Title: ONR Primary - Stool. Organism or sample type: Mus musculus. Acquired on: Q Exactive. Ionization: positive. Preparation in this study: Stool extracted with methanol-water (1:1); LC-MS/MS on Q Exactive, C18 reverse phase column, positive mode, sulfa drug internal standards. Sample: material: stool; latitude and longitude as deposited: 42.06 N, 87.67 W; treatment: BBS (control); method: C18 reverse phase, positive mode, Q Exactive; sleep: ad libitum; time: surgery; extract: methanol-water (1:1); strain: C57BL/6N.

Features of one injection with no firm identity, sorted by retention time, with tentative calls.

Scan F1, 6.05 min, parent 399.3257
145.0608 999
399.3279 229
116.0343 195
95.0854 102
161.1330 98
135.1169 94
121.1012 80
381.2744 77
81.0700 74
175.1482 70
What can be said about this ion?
The ion is C27H43O2+. Much of the strong signal is not assigned to this ion.

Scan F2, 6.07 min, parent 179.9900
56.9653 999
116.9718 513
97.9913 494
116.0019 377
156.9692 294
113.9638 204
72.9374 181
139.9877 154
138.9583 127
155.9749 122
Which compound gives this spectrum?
Reads as inorganic or metal-containing ion.

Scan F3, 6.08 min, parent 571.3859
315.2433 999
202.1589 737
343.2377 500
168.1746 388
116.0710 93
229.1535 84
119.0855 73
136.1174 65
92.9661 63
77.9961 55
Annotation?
Low-mass fragments fit 168.1746 C11H22N+, 119.0855 C9H11+, 116.0710 C5H10NO2+.

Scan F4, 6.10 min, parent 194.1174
194.1173 999 C11H16NO2+ precursor
135.0439 684 C8H7O2+ loss of C3H9N
58.0656 191 C3H8N+
111.9684 170
71.9521 160
139.1116 139 C9H15O+ loss of C2HNO
130.9889 81
148.9769 71
112.9784 60
129.9789 59
Best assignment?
C11H16NO2+; most likely C11H16NO2 as [M]+. No structure assigned.
Chance of each structure for C11H16NO2 [M]+: (4-carboxyphenyl)methyl-trimethylazanium, C[N+](C)(C)Cc1ccc(C(=O)O)cc1 48% | (3-carboxyphenyl)methyl-trimethylazanium, C[N+](C)(C)Cc1cccc(C(=O)O)c1 3% | something else 49%

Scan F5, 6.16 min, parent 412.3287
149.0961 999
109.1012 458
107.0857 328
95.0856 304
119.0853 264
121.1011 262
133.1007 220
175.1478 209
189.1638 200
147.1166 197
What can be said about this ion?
Low-mass fragments fit 149.0961 C10H13O+, 147.1166 C11H15+, 133.1007 C10H13+, 121.1011 C9H13+, 119.0853 C9H11+, 109.1012 C8H13+, 107.0857 C8H11+, 95.0856 C7H11+.

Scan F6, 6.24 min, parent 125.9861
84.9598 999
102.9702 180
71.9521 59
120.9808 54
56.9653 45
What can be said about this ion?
Probably not a sample metabolite as such: calcium adduct ion, CaC3H4NO2+.

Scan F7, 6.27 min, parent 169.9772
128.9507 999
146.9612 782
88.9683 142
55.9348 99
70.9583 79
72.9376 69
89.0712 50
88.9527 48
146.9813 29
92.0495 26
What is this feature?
Reads as inorganic or metal-containing ion.

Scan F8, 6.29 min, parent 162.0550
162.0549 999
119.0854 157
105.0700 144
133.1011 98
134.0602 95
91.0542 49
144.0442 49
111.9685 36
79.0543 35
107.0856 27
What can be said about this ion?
C9H8NO2+; most likely C9H7NO2 as [M+H]+. No structure assigned.

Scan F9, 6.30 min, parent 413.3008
145.0608 999 C5H9N2O3+
116.0341 200 C4H6NO3+
413.2988 105 C22H41N2O5+ precursor
95.0854 95 C7H11+
395.2893 84 C22H39N2O4+ loss of H2O
81.0701 76 C6H9+
107.0855 44 C8H11+
215.1792 42 C16H23+
121.1007 40
175.1478 39
Annotation?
Best ion formula, uncertain: C22H41N2O5+. Class: Carboxylic acids and derivatives. This scan alone may not settle the call.

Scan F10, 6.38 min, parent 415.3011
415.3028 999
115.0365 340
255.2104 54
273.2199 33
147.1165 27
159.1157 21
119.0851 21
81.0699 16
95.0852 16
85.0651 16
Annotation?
Low-mass fragments fit 147.1165 C11H15+, 119.0851 C9H11+.

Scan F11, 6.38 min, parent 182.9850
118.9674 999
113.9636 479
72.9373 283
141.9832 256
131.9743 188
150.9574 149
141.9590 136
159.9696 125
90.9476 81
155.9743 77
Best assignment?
Reads as inorganic or metal-containing ion.

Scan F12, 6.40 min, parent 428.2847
428.2853 999 C23H42NO4S+ precursor
201.1631 194 C15H21+
95.0856 113 C7H11+
109.1010 100 C8H13+
81.0699 95 C6H9+
107.0853 79 C8H11+
149.0960 73 C10H13O+
119.0854 72 C9H11+
161.1327 70 C12H17+
105.0698 69 C8H9+
Best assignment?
Best ion formula, uncertain: C23H42NO4S+. This scan alone may not settle the call.

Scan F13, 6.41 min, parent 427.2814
427.2820 999 C25H40NaO4+ precursor
201.1637 163 C15H21+
109.1012 89 C8H13+
95.0856 81 C7H11+
121.1011 78 C9H13+
107.0856 72 C8H11+
161.1324 71 C12H17+
219.1744 63 C15H23O+
119.0856 61 C9H11+
133.1010 60 C10H13+
Annotation?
Best ion formula, uncertain: C25H40NaO4+.

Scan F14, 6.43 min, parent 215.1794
215.1796 999 C16H23+ precursor
151.9376 247
159.1165 231 C12H15+ loss of C4H8
145.1010 155 C11H13+ loss of C5H10
173.1327 142 C13H17+ loss of C3H6
119.0857 118 C9H11+ loss of C7H12
176.9385 63
74.0966 50
133.9276 49
121.1006 44 C9H13+ loss of C7H10
Annotation?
The ion is C16H23+.

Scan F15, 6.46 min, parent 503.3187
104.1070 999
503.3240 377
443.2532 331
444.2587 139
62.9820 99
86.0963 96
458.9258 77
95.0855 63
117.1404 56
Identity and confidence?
Low-mass fragments fit 104.1070 C5H14NO+, 95.0855 C7H11+, 86.0963 C5H12N+. Possible markers: 104.1070 (choline).

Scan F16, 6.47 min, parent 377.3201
377.3195 999 C28H41+ precursor
337.2052 624
199.1481 464 C15H19+
145.1013 456 C11H13+
173.1326 446 C13H17+
185.1322 345 C14H17+
213.1639 289 C16H21+
95.0856 267 C7H11+
131.0854 243 C10H11+
187.1484 220 C14H19+
Identity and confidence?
Best ion formula, uncertain: C28H41+. This scan alone may not settle the call.

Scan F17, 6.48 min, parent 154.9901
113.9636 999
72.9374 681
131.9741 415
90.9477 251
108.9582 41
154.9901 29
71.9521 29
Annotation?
Reads as inorganic or metal-containing ion.

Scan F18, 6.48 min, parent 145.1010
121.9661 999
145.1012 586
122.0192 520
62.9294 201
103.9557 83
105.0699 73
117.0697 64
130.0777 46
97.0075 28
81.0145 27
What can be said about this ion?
Best ion formula, uncertain: C11H13+. Possibly formed in the source. Much of the strong signal is not assigned to this ion.

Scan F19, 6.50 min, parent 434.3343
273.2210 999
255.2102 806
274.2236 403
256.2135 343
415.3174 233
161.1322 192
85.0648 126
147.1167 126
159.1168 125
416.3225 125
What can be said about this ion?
Best ion formula, uncertain: C27H45O4+. What was isolated is the M+1 isotope of that ion.

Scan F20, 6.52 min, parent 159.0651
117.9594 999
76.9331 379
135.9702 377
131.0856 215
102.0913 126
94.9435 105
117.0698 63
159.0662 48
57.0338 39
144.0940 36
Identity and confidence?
Reads as inorganic or metal-containing ion. This scan alone may not settle the call.

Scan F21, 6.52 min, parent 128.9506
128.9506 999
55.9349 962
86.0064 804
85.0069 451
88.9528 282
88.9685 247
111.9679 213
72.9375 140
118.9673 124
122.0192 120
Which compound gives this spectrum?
Reads as inorganic or metal-containing ion.

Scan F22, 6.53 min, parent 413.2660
413.2648 999 C24H38NaO4+ precursor
271.2053 274 C19H27O+
253.1945 207 C19H25+
159.1174 53 C12H15+
109.1014 51 C8H13+
107.0860 49 C8H11+
135.1171 48 C10H15+
163.1494 47
157.1020 45 C12H13+
57.0702 39 C4H9+
What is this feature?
Best ion formula, uncertain: C24H38NaO4+.
Chance of each structure for C24H38O4 [M+Na]+: Apocholic acid, CC(CCC(=O)O)C1CCC2=C3CCC4CC(O)CCC4(C)C3CC(O)C21C 10% | 7alpha-hydroxy-3-oxo-5beta-cholan-24-oate, CC(CCC(=O)O)C1CCC2C3C(O)CC4CC(=O)CCC4(C)C3CCC12C 7% | something else 83%

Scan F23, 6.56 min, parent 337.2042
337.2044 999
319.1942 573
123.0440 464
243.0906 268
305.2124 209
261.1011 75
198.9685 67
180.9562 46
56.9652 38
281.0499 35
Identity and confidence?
Neutral losses: H2O to 319.1942. Low-mass fragments fit 123.0440 C7H7O2+.

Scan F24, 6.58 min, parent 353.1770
335.1662 999 C20H20FN4+ loss of H2O
353.1766 302 C20H22FN4O+ precursor
333.1505 178
336.1691 104
331.1349 53
259.0609 41
109.1013 30
257.7658 28
67.0544 28
123.0824 26
Best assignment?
The ion is C20H22FN4O+. This scan alone may not settle the call.

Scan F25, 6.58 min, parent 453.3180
453.3183 999 C24H46NaO6+ precursor
115.0365 351 C3H8NaO3+
361.2717 34 C21H38NaO3+ loss of C3H8O3
Best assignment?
C24H46NaO6+; most likely C24H46O6 as [M+Na]+. No structure assigned.

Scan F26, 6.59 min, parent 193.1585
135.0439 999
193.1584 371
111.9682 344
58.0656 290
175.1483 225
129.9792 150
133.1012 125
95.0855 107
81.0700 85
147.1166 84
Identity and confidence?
C13H21O+; most likely C13H20O as [M+H]+. No structure assigned. Much of the strong signal is not assigned to this ion.

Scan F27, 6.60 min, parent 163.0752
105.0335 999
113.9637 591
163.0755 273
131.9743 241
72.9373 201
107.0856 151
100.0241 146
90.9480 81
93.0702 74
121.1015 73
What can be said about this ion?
The ion is C10H11O2+.

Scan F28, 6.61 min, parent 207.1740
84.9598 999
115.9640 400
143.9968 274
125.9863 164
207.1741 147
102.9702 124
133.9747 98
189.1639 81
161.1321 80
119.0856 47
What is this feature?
The ion is C14H23O+. Much of the strong signal is not assigned to this ion.

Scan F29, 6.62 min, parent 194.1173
194.1173 999 C11H16NO2+ precursor
135.0439 672 C8H7O2+ loss of C3H9N
58.0655 181 C3H8N+
111.9683 148
71.9520 141
129.9789 81
148.9772 65
130.9888 51
112.9783 42
112.9666 40
Identity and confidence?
[M]+ of C11H16NO2; best candidate, uncertain: (4-carboxyphenyl)methyl-trimethylazanium, C[N+](C)(C)Cc1ccc(C(=O)O)cc1.
Chance of each structure for C11H16NO2 [M]+: (4-carboxyphenyl)methyl-trimethylazanium, C[N+](C)(C)Cc1ccc(C(=O)O)cc1 52% | something else 48%

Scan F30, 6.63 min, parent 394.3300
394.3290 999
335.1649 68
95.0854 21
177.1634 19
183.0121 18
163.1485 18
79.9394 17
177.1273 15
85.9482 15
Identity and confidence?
Low-mass fragments fit 163.1485 C12H19+, 95.0854 C7H11+.

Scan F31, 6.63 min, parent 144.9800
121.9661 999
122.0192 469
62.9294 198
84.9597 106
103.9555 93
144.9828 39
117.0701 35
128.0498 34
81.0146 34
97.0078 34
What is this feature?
Reads as inorganic or metal-containing ion.

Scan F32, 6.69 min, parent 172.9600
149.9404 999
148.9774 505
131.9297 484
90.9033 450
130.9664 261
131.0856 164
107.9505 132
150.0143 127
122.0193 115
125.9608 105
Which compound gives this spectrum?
Reads as inorganic or metal-containing ion.

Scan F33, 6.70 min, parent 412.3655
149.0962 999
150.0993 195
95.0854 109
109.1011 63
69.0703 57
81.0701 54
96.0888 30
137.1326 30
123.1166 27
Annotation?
Best ion formula, uncertain: C29H47O+. What was isolated is the M+1 isotope of that ion.

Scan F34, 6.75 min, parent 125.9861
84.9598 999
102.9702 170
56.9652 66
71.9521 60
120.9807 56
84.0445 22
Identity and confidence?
Probably not a sample metabolite as such: calcium adduct ion, CaC3H4NO2+.
